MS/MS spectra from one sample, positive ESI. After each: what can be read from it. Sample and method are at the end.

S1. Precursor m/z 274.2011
83.0855	398 C6H11+
95.0490	324 C6H7O+
95.0854	187 C7H11+
97.0648	249 C6H9O+
99.0440	363 C5H7O2+
100.1118	234 C6H14N+
109.0646	225 C7H9O+
109.1009	202 C8H13+
114.0549	372 C5H8NO2+
123.0802	262 C8H11O+
128.1068	999 C7H14NO+
129.1100	224
133.0644	257 C9H9O+
137.0594	552 C8H9O2+
139.0391	308 C7H7O3+
142.0497	418 C6H8NO3+
147.1166	193 C11H15+
153.0911	416
158.9957	323
160.0603	601 C6H10NO4+
165.0911	418
177.0070	305
183.1015	241
210.9506	306
211.1329	609 C12H19O3+ (loss of C2H9NO)
221.1172	288
222.0825	230
228.1782	333
228.9607	186
233.0763	264
239.1273	324
255.1697	720
256.1729	278
257.0594	366
257.1367	328
274.2004	203 C14H28NO4+ (precursor)
Interpretation: Tentative composition C14H28NO4+. (p = 0.61). Observed at 2.5 min.

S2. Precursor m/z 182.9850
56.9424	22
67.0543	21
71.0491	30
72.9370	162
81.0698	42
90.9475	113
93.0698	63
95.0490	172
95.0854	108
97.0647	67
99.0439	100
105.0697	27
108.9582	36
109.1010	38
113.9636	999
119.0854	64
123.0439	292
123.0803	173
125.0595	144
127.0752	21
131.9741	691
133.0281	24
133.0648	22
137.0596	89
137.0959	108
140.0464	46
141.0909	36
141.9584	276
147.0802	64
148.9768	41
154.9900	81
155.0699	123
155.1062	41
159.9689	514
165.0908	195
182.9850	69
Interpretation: Likely iron adduct ion: FeC5H7N2O2+. (p = 0.88). Observed at 2.5 min.

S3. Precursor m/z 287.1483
55.0546	39
57.0701	71 C4H9+
59.0606	14
60.0559	22
69.0335	56 C4H5O+
73.0647	32
83.0854	17
89.0596	331 C4H9O2+
93.0701	13
95.0490	15
98.9841	32
99.0438	29
101.0598	15
101.0961	59 C6H13O+
107.0492	24
107.0702	14
109.0648	14
113.0596	999 C6H9O2+
114.0629	27
114.0913	21
125.0597	13
135.0804	19
137.0595	13
143.0103	25
145.1221	135 C8H17O2+
149.0963	26
163.0748	54
167.0700	102 C9H11O3+
172.0603	16
193.0857	14
195.1013	50 C11H15O3+ (loss of C3H8O3)
207.1371	32
213.1118	57 C11H17O4+ (loss of C3H6O2)
241.1912	22
251.1277	18
287.1494	101 C14H23O6+ (precursor)
Interpretation: Tentative composition C14H23O6+. (p = 0.63). Observed at 2.6 min.
Structure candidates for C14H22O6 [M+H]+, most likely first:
  C=C(C)C(=O)OCCOCCOCCOC(=O)C(=C)C: 0.26
  none of these: 0.74

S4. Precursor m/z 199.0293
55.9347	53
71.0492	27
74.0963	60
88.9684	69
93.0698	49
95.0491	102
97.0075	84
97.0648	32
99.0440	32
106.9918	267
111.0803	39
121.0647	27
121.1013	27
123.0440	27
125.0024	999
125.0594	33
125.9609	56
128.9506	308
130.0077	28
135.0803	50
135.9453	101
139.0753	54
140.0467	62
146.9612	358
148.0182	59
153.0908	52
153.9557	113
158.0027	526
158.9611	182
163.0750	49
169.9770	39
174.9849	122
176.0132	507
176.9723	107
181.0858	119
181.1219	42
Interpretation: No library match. Formula: undetermined. Observed at 2.6 min.

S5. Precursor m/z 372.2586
59.0494	25
70.0651	12
73.0284	21
86.0963	31
87.0439	76 C4H7O2+
89.0596	999 C4H9O2+
90.0630	24
100.1120	30
103.0389	420 C4H7O3+
103.0751	45 C5H11O2+
107.0701	39
131.0702	29
132.1016	24
133.0858	880 C6H13O3+
134.0893	30
137.0598	23
147.0650	63 C6H11O4+
163.0962	24
177.1120	258 C8H17O4+
182.1546	11
191.0915	29
195.1230	13
210.1487	87
221.1384	49
227.1754	27
235.1176	21
239.1490	54 C10H23O6+
279.1430	51
283.1756	56 C12H27O7+ (loss of C4H11NO)
309.1539	33
327.2008	919 C14H31O8+ (loss of C2H7N)
328.2043	87
337.2115	28
354.2381	12
355.1625	26
372.2593	163 C16H38NO8+ (precursor)
Interpretation: Likely formula C16H34O8 ([M+NH4]+, ion C16H38NO8+). (p = 0.83). Observed at 2.5 min.
Structure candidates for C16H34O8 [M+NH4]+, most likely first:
  CCOCCOCCOCCOCCOCCOCCOCCO: 0.13
  none of these: 0.87

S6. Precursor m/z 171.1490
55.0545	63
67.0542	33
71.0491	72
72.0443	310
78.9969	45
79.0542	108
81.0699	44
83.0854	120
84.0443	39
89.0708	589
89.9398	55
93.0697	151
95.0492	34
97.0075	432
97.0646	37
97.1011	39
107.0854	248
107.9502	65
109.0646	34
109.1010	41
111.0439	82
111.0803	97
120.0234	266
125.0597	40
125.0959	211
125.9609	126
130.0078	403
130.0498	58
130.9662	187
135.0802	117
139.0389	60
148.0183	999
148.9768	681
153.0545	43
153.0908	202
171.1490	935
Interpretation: Tentative composition C9H19N2O+. A better scan would help confirm this. Much of the strong signal is not assigned to this ion. Observed at 2.5 min.

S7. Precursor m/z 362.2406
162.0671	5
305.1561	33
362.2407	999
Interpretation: Ion formula C18H33N3NaO3+; adduct and structure open. Another ion of the same compound would help confirm this. Observed at 2.5 min.

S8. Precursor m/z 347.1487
89.0595	23
95.0488	22
99.0440	25
113.0595	61 C6H9O2+
123.0436	21
137.0595	27
149.0596	22
151.0390	28
167.0702	42 C9H11O3+
167.1061	27
175.0755	25
181.0856	31
183.0801	24
183.1013	20
185.0806	22
209.0961	23
211.0751	999 C14H11O2+
212.0784	73
223.0750	24
225.0907	158 C15H13O2+
233.0961	42 C17H13O+
235.0751	24
237.0911	32
247.1113	22
249.0905	30
251.1066	139 C17H15O2+ (loss of C2H8O4)
253.0856	214 C16H13O3+ (loss of C3H10O3)
257.0957	69 C19H13O+ (loss of H10O5)
265.1213	36
267.1009	22
267.1587	46
269.1175	68 C17H17O3+ (loss of C2H6O3)
275.1064	175 C19H15O2+ (loss of H8O4)
276.1091	28
293.1158	75
311.1268	143 C19H19O4+ (loss of 2 H2O)
Interpretation: [M+H]+ of C19H22O6; a weak lead is Oc1ccc2cc1-c1cc(ccc1O)CC(O)C(O)CC(O)C(O)C2 or something close to it. (p = 0.50). Observed at 2.6 min.
Structure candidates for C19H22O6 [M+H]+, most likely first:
  Oc1ccc2cc1-c1cc(ccc1O)CC(O)C(O)CC(O)C(O)C2: 0.35
  Oc1ccc2cc1-c1cc(ccc1O)CC(O)C(O)C(O)CC(O)C2: 0.11
  none of these: 0.54

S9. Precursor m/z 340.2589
69.0698	17
87.0439	10
89.0594	19
96.0806	156 C6H10N+
103.0390	27
113.1071	63 C6H13N2+
114.0912	166 C6H12NO+
115.0754	11
133.0856	13
209.1646	393 C12H21N2O+
210.1675	29
226.1911	51 C12H24N3O+
227.1751	203 C12H23N2O2+
228.1592	17
228.1785	16
297.0190	12
322.2483	826 C18H32N3O2+ (loss of H2O)
323.1467	17
323.2519	99
340.2588	999 C18H34N3O3+ (precursor)
Interpretation: Likely O=C1CCCCCNC(=O)CCCCCNC(=O)CCCCCN1 (C18H33N3O3, [M+H]+). (p = 0.74). Observed at 2.5 min.
Structure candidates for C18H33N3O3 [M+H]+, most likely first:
  O=C1CCCCCNC(=O)CCCCCNC(=O)CCCCCN1: 0.74
  none of these: 0.26

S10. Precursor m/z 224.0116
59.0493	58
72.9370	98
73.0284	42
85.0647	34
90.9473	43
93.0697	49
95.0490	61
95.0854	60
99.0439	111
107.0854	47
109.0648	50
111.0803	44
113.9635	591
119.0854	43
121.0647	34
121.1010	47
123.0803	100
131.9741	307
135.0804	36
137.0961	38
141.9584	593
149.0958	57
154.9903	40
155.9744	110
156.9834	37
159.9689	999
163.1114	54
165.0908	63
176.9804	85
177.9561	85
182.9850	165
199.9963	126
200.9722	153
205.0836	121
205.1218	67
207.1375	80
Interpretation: Likely iron adduct ion: FeC7H10N3O2+. (p = 0.86). Observed at 2.5 min.

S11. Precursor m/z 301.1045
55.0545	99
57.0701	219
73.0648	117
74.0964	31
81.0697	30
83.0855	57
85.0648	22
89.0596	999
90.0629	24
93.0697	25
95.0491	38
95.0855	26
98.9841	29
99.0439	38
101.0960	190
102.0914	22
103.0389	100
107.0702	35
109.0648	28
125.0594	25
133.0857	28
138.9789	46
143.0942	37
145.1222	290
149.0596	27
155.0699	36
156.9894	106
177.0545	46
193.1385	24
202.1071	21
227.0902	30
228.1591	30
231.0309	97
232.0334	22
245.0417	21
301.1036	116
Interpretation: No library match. Formula candidates: C10H22O8P+, score 0.37; C15H18NaO5+, score 0.10. Fragments with one fitting formula: 145.1222 C8H17O2+, 103.0389 C4H7O3+, 101.0960 C6H13O+, 89.0596 C4H9O2+, 83.0855 C6H11+, 73.0648 C4H9O+, 57.0701 C4H9+, 55.0545 C4H7+. Observed at 2.5 min.

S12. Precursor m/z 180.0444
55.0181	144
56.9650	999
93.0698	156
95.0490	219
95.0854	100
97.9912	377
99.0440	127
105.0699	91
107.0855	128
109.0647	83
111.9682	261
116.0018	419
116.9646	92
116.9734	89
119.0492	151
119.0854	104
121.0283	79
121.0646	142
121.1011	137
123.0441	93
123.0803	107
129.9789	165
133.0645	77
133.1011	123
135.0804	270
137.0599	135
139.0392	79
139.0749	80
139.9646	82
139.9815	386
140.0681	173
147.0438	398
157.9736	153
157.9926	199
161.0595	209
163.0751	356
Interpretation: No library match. Formula: undetermined. Fragments with one fitting formula: 105.0699 C8H9+, 55.0181 C3H3O+. Observed at 2.6 min.

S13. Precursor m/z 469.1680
83.0101	13 C2H4NaO2+
95.0103	23 C3H4NaO2+
96.0181	10
112.0129	21
113.0208	48 C3H6NaO3+
140.0679	10
155.0701	11 C8H11O3+
157.0469	8
183.0647	8
185.0420	55 C6H10NaO5+
201.0367	44 C6H10NaO6+
203.0523	24 C6H12NaO6+
217.0464	13 C10H10NaO4+
232.0703	232 C11H13NaO4+•
233.0755	29
259.0780	69 C9H16NaO7+
275.0886	30 C13H16NaO5+
307.1149	9
331.1176	8
438.1492	73 C19H27NaO10+•
439.1553	48
440.1604	5
469.1671	999 C20H30NaO11+ (precursor)
Interpretation: [M+Na]+ of C20H30O11; a weak lead is COc1cc(C=CCO)cc(OC)c1OC(CO)COC1OC(CO)C(O)C(O)C1O or something close to it. Class: Organooxygen compounds. (p = 0.65). Observed at 2.6 min.
Structure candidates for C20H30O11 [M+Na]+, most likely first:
  COc1cc(C=CCO)cc(OC)c1OC(CO)COC1OC(CO)C(O)C(O)C1O: 0.65
  none of these: 0.35

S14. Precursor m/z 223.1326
71.0491	262 C4H7O+
81.0698	196 C6H9+
85.0284	175 C4H5O2+
85.0648	239 C5H9O+
93.0699	214 C7H9+
95.0490	292 C6H7O+
95.0854	638 C7H11+
97.0648	171 C6H9O+
98.0964	426
99.0440	725 C5H7O2+
105.0698	168 C8H9+
107.0854	305 C8H11+
109.0647	246 C7H9O+
111.0803	279 C7H11O+
119.0854	433 C9H11+
121.1010	557 C9H13+
123.0803	776 C8H11O+
123.1165	208 C9H15+
125.0960	224 C8H13O+ (loss of C5H6O2)
137.0958	206 C9H13O+ (loss of C4H6O2)
147.1166	196 C11H15+ (loss of C2H4O3)
149.0960	562 C10H13O+ (loss of C3H6O2)
159.9691	172
161.0960	206 C11H13O+ (loss of C2H6O2)
161.1323	314 C12H17+ (loss of CH2O3)
161.9692	200
162.0070	176
165.0908	251 C10H13O2+ (loss of C3H6O)
165.1273	269 C11H17O+ (loss of C2H2O2)
167.0700	218 C9H11O3+ (loss of C4H8)
167.1065	203 C10H15O2+ (loss of C3H4O)
179.1425	200 C12H19O+ (loss of CO2)
184.9694	414
189.1273	234
207.1010	270 C12H15O3+ (loss of CH4)
207.1376	999
Interpretation: Ion formula C13H19O3+; adduct and structure open. A better scan would help confirm this. (p = 0.97). Observed at 2.6 min.

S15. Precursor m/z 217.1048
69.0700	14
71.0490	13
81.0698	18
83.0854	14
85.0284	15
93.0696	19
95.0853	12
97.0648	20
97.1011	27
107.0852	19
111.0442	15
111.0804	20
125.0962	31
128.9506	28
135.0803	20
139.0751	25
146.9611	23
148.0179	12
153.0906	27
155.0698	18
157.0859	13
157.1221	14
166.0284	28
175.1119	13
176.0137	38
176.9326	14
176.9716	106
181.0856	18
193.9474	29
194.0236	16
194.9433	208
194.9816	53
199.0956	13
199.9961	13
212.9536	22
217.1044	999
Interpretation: Tentative composition C8H18NaO5+. A better scan would help confirm this. Observed at 2.6 min.

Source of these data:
Source given for the study: built environment
MS platform: Q Exactive
Extract: 50% ethanol
Method: C18 positive ESI Q Exactive Plus
Setting: office building
Material: cloth surface swab
Surface location: floor_addIfOfficeOrLab
Dataset: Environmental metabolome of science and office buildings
Keywords: built environment
Accession: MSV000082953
